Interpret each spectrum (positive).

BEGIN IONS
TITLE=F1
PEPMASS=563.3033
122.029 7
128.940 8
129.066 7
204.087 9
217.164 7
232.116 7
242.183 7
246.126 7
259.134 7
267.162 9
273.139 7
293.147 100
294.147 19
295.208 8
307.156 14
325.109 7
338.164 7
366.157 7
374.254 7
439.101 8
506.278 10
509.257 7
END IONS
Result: Ion formula probably C26H44N4NaO8+. Another ion of the same compound would help confirm this. Elutes at 3.2 min.
Fragment ions: 506.278 C25H41NNaO8+ | 366.157 C18H24NO7+ | 325.109 C11H18N4NaO6+ | 259.134 C16H19O3+ | 242.183 C10H25N3NaO2+ | 217.164 C9H21N4O2+ | 204.087 C8H14NO5+

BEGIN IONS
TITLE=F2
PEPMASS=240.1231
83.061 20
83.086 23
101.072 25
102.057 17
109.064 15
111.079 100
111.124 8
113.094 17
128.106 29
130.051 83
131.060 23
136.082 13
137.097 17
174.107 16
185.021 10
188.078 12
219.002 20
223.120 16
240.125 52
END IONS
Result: Ion formula probably C12H18NO4+. Another ion of the same compound would help confirm this. Elutes at 2.8 min.
Fragment ions: 240.125 C12H18NO4+ (precursor) | 137.097 C9H13O+ | 130.051 C5H8NO3+ | 128.106 C7H14NO+ | 111.079 C7H11O+ | 109.064 C7H9O+ | 83.086 C6H11+

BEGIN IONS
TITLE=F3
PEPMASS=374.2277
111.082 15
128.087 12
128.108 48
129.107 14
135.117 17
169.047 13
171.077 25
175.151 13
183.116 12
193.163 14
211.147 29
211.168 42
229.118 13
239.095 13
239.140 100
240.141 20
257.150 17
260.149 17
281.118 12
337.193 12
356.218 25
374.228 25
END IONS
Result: Ion formula probably C17H32N3O6+. A better scan would help confirm this. Elutes at 3.0 min.
Fragment ions: 374.228 C17H32N3O6+ (precursor) | 356.218 C17H30N3O5+ | 260.149 C12H22NO5+ | 257.150 C12H21N2O4+ | 239.140 C12H19N2O3+ | 229.118 C10H17N2O4+ | 183.116 C14H15+ | 171.077 C7H11N2O3+ | 169.047 C3H9N2O6+ | 135.117 C10H15+ | 128.108 C7H14NO+ | 111.082 C7H11O+

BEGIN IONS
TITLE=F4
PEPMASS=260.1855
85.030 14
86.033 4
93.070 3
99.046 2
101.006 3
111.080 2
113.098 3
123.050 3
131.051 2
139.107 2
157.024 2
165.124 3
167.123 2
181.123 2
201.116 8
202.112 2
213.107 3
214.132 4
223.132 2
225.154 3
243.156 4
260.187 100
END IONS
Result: Ion formula probably C13H26NO4+. Elutes at 2.8 min.

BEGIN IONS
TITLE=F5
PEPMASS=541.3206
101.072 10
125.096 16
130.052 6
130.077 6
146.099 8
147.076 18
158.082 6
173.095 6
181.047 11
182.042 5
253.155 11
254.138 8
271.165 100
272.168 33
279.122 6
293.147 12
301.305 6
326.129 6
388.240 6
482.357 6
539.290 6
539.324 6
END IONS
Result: Ion formula probably C26H45N4O8+. Another ion of the same compound would help confirm this. Elutes at 3.2 min.
Fragment ions: 271.165 C13H23N2O4+ | 254.138 C13H20NO4+ | 253.155 C13H21N2O3+ | 181.047 C4H9N2O6+ | 158.082 C7H12NO3+ | 147.076 C5H11N2O3+ | 125.096 C8H13O+ | 101.072 C4H9N2O+

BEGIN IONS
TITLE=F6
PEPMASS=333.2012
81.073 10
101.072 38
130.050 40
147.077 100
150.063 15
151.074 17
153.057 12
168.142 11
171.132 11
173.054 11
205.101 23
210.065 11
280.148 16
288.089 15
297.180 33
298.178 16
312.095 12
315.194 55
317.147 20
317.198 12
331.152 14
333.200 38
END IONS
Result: Mass differences fit 2 H2O to 297.180. By mass alone: 173.054 C6H9N2O4+, 101.072 C4H9N2O+. No formula scored well. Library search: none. Elutes at 2.9 min.

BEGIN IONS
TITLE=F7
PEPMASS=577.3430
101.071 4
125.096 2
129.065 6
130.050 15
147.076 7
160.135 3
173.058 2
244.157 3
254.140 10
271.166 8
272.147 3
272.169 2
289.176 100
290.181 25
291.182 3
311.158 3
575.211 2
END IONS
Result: Likely formula C13H24N2O5 ([2M+H]+, ion C26H49N4O10+). Class: Carboxylic acids and derivatives. Another ion of the same compound would help confirm this. Elutes at 2.8 min.
Fragment ions: 289.176 C13H25N2O5+ | 271.166 C13H23N2O4+ | 254.140 C13H20NO4+ | 147.076 C5H11N2O3+ | 130.050 C5H8NO3+ | 129.065 C5H9N2O2+

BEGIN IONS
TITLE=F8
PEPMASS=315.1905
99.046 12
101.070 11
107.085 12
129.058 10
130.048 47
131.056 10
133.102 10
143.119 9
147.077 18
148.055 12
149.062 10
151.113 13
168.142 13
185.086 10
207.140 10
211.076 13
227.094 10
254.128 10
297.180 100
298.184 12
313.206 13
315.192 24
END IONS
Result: Mass differences fit H2O to 297.180. By mass alone: 101.070 C4H9N2O+, 99.046 C5H7O2+. No formula scored well. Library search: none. Elutes at 2.8 min.

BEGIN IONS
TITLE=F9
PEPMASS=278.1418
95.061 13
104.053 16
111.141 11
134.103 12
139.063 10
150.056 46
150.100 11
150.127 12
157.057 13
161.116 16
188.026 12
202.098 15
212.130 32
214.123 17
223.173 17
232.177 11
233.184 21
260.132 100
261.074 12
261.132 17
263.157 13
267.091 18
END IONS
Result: Ion formula probably C12H24NO4S+. Elutes at 3.3 min.

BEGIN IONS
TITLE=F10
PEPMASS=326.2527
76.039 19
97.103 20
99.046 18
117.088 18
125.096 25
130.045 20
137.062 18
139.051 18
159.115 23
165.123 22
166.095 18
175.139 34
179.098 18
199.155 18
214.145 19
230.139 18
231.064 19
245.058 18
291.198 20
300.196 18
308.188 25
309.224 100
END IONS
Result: Mass differences fit NH3 to 309.224. By mass alone: 97.103 C7H13+, 76.039 C2H6NO2+. No formula scored well. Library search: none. Elutes at 3.4 min.

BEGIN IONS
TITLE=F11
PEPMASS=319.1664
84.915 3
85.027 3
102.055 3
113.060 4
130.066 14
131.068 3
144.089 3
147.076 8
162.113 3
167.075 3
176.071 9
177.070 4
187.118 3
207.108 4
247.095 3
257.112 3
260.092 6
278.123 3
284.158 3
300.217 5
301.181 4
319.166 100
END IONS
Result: Mass differences fit C3H9N to 260.092. By mass alone: 102.055 C4H8NO2+. No formula scored well. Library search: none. Elutes at 2.6 min.

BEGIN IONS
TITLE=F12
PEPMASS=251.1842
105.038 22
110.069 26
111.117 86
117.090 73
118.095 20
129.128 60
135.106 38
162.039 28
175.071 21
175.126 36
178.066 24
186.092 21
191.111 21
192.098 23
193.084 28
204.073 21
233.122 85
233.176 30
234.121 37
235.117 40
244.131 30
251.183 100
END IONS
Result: Mass differences fit H2O to 233.176. By mass alone: 111.117 C8H15+. No formula scored well. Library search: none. Elutes at 2.9 min.

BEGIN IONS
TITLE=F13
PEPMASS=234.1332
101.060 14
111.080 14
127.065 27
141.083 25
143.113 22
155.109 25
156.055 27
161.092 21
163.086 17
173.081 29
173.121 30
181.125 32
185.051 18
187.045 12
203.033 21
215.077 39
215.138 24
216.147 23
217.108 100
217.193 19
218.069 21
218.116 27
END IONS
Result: Ion formula C10H20NO5+; adduct and structure open. A better scan would help confirm this. Much of the strong signal is not assigned to this ion. Elutes at 3.2 min.

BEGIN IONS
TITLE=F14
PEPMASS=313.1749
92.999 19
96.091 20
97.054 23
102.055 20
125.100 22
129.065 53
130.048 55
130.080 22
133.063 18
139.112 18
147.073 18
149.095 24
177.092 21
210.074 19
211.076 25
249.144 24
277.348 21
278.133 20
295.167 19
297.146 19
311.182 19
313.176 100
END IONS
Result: Ion formula probably C15H25N2O5+. A better scan would help confirm this. Elutes at 2.9 min.

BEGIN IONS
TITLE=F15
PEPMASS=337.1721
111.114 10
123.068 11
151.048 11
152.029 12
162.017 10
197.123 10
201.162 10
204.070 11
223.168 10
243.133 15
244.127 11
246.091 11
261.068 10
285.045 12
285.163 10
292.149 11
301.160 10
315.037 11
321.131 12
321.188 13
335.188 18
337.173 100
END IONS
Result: Ion formula probably C15H26N2NaO5+. Another ion of the same compound would help confirm this. Elutes at 3.2 min.

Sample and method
Source: Homo sapiens
Mass spectrometer: maXis
Study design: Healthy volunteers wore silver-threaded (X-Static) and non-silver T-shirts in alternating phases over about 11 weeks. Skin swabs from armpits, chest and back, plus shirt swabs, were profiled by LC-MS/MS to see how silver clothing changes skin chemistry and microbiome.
Time: Week 9
Method: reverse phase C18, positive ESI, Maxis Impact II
Material: skin swab, armpit
Clinical group: healthy
Project: Lululemon clothes study
Repository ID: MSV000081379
